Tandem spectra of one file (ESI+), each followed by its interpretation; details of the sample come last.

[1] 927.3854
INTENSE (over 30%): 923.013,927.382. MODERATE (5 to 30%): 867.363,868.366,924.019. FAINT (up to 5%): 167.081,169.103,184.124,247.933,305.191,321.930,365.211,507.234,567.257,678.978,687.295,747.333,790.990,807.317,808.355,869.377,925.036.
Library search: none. No formula scored well. Losses from the precursor: C2H4O2 to 867.363. tR 5.1 min.

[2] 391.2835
INTENSE (over 30%): 309.260,355.263 [C24H35O2+ (2 H2O lost)],373.275 [C24H37O3+ (H2O lost)],391.283 [C24H39O4+ (precursor)]. MODERATE (5 to 30%): 95.086 [C7H11+],97.103,133.100,149.133 [C11H17+],160.991,179.138,183.122,185.131,201.165,213.163 [C16H21+ (C8H18O4 lost)],263.168,300.117,310.261,337.254 [C24H33O+ (3 H2O lost)],353.295,356.269,374.274,389.255.
C24H39O4+; most likely C24H38O4 as [M+H]+. No structure assigned. Class: Steroids and steroid derivatives. tR 5.0 min.

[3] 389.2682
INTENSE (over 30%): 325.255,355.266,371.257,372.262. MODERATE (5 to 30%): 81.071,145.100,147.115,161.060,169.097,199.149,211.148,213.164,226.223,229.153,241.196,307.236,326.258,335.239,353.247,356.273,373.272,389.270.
Ion formula C24H37O4+; adduct and structure open. A better scan would help confirm this. tR 5.0 min.

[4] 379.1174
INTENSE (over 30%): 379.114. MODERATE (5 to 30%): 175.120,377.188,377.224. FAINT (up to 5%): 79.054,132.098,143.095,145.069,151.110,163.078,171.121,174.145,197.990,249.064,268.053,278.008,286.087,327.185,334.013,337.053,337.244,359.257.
Ion formula probably C20H20NaO6+. A better scan would help confirm this. tR 5.0 min.

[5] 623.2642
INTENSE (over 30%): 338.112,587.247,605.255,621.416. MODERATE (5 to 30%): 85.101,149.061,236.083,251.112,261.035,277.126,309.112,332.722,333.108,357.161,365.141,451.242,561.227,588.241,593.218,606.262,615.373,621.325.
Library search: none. No formula scored well. Losses from the precursor: H2O to 605.255. Low-mass fragments fit 85.101 C6H13+. tR 5.0 min.

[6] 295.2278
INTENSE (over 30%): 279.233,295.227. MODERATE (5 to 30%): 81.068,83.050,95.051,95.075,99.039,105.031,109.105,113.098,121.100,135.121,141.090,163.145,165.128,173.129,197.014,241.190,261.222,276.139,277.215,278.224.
Ion formula probably C18H31O3+. tR 5.1 min.

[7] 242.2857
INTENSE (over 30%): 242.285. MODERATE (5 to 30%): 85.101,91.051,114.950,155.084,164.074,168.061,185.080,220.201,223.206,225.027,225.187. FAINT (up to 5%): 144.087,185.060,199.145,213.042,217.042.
Ion formula C16H36N+; adduct and structure open. A better scan would help confirm this. tR 5.2 min.

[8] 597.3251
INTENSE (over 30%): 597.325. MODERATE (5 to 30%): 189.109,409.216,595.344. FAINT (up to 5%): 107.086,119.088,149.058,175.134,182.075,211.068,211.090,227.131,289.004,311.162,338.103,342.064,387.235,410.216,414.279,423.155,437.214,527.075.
Ion formula C29H50NaO11+; adduct and structure open. A better scan would help confirm this. tR 5.0 min.

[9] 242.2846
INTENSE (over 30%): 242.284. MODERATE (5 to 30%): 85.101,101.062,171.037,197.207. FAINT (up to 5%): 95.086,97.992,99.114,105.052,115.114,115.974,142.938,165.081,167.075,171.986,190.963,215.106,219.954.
Ion formula C16H36N+; adduct and structure open. tR 5.2 min.

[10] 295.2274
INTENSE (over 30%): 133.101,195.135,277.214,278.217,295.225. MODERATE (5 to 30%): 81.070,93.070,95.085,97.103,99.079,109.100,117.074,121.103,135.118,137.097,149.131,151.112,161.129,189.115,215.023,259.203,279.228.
Ion formula C18H31O3+; adduct and structure open. tR 5.1 min.

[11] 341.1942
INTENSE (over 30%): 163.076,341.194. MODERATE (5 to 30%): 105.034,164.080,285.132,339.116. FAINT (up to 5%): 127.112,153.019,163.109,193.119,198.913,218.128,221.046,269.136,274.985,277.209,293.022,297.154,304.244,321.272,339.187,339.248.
Ion formula probably C18H29O6+. A better scan would help confirm this. tR 5.2 min.

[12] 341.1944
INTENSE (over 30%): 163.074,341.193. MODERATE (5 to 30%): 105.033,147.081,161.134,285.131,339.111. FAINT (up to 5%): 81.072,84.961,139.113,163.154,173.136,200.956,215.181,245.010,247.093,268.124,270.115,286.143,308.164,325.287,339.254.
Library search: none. No formula scored well. Losses from the precursor: C4H8 to 285.131. Low-mass fragments fit 139.113 C9H15O+. tR 5.2 min.

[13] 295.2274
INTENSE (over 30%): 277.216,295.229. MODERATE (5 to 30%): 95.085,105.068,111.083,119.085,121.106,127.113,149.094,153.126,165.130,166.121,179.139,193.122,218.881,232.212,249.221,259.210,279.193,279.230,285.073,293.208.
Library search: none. No formula scored well. Losses from the precursor: H2O to 277.216, CH2O2 to 249.221. Low-mass fragments fit 119.085 C9H11+, 95.085 C7H11+. tR 5.2 min.

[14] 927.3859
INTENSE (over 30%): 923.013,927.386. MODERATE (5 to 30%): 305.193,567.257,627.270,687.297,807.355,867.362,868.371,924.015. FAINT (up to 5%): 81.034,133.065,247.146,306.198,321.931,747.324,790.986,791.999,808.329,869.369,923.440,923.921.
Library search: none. No formula scored well. Losses from the precursor: C2H4O2 to 867.362. tR 5.1 min.

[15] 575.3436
INTENSE (over 30%): 189.112 [C9H17O4+],227.128 [C12H19O4+],261.109,337.106,369.228 [C20H33O6+],387.238 [C20H35O7+ (C9H16O4 lost)],415.234 [C21H35O8+ (C8H16O3 lost)],557.330 [C29H49O10+ (H2O lost)]. MODERATE (5 to 30%): 125.095,153.089,171.101 [C9H15O3+],228.131,245.139 [C12H21O5+],338.105,365.134,370.229,388.242,397.221 [C21H33O7+ (C8H18O4 lost)],539.326,540.324,555.368,558.336.
Ion formula probably C29H51O11+. A better scan would help confirm this. tR 5.0 min.

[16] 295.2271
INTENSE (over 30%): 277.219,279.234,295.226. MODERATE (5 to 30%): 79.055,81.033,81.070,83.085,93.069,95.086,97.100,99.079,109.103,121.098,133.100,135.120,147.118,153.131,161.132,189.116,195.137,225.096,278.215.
Ion formula C18H31O3+; adduct and structure open. tR 5.2 min.

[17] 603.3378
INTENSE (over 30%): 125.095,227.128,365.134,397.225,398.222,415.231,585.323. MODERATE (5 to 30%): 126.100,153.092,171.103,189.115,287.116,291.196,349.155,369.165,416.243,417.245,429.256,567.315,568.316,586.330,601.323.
Ion formula C30H51O12+; adduct and structure open. A better scan would help confirm this. tR 5.1 min.

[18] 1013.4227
INTENSE (over 30%): 1013.420. MODERATE (5 to 30%): 391.235,653.275 [C30H46NaO14+],713.316,953.404 [C46H65O21+ (H5NaO2 lost)],954.396. FAINT (up to 5%): 117.071,128.065,193.102 [C15H13+],203.088 [C7H16NaO5+],313.197,459.229,591.195 [C18H39O21+],595.282 [C23H47O17+],633.313 [C30H49O14+],654.047,773.340,893.389,894.377 [C40H62O22+•],942.959,1010.453,1011.413.
Ion formula probably C46H70NaO23+. A better scan would help confirm this. tR 5.2 min.

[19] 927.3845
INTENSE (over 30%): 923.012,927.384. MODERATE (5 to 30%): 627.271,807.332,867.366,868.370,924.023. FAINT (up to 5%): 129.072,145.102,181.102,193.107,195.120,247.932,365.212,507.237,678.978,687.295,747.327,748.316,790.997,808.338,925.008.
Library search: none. No formula scored well. Losses from the precursor: C2H4O2 to 867.366. Low-mass fragments fit 145.102 C11H13+. tR 5.1 min.

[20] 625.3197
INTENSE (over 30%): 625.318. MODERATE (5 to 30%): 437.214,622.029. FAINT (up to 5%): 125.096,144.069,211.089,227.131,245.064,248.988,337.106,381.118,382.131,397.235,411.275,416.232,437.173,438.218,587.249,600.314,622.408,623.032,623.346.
Ion formula probably C30H50NaO12+. A better scan would help confirm this. tR 5.1 min.

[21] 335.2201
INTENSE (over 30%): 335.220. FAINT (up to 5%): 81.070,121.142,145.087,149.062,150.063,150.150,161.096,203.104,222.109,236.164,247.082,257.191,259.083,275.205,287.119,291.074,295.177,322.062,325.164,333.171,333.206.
Ion formula C18H32NaO4+; adduct and structure open. A better scan would help confirm this. tR 5.1 min.

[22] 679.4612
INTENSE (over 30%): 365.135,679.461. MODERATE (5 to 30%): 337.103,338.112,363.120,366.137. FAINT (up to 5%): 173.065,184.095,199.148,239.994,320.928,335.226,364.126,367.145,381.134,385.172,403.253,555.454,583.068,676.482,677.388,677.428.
Ion formula probably C33H68NaO12+. Another ion of the same compound would help confirm this. tR 5.2 min.

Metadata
Species: Homo sapiens
Mass spectrometer: maXis
Preparation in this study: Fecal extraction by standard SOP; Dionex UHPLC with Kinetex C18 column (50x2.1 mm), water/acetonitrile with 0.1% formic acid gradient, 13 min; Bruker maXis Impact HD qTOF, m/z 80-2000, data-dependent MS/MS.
Sample metadata: material: feces
Study: Danone fermentation study
Accession: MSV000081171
